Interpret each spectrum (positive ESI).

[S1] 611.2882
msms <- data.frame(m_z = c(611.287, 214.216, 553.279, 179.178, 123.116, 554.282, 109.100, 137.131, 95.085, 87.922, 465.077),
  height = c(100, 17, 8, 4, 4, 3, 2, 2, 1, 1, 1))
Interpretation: Composition C25H48NaO15+; not identified further. Another ion of the same compound would help confirm this. Observed at 283 s.

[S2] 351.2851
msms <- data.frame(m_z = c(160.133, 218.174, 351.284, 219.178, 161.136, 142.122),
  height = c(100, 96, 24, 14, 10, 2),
  ann = c("C8H18NO2+", "C11H24NO3+", "C17H39N2O5+ precursor", NA, NA, NA))
Interpretation: [M+H]+ of C17H38N2O5; best candidate, uncertain: CC(O)COC(C)CN(CCN(CC(C)O)CC(C)O)CC(C)O. Confidence 0.62. Observed at 283 s.
Possible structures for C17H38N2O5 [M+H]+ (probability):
  62% CC(O)COC(C)CN(CCN(CC(C)O)CC(C)O)CC(C)O
  38% something else

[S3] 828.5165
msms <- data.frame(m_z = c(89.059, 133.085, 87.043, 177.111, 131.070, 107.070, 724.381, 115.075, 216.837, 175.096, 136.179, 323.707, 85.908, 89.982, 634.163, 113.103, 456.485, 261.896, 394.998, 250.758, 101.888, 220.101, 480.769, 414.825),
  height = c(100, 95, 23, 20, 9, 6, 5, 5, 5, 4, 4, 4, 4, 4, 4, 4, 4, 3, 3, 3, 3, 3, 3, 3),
  ann = c("C4H9O2+", NA, "C4H7O2+", "C8H17O4+", "C6H11O3+", "C4H11O3+", NA, "C6H11O2+", NA, NA, NA, NA, NA, NA, NA, NA, NA, NA, NA, NA, NA, NA, NA, NA))
Interpretation: [M+NH4]+ of C36H74O19; best candidate, uncertain: OCCOCCOCCOCCOCCOCCOCCOCCOCCOCCOCCOCCOCCOCCOCCOCCOCCOCCO. Likely class: Organooxygen compounds. Confidence 0.68. Observed at 284 s.
Possible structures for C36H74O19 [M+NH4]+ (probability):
  68% OCCOCCOCCOCCOCCOCCOCCOCCOCCOCCOCCOCCOCCOCCOCCOCCOCCOCCO
  32% something else

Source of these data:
Source given for the study: environmental samples
MS platform: LTQ Orbitrap Elite
Study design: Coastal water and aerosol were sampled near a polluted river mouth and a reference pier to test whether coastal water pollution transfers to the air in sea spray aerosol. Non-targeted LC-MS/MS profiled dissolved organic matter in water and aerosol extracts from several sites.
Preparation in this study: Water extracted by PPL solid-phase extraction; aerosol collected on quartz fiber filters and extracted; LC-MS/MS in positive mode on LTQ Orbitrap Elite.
Latitude and longitude as deposited: 32.55 N, 117.08 W
Method: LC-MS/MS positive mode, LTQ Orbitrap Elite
Material: seawater or river water
Site: Tijuana River
Setting: river water (Tijuana River)
Extract: PPL solid-phase extraction
Dataset: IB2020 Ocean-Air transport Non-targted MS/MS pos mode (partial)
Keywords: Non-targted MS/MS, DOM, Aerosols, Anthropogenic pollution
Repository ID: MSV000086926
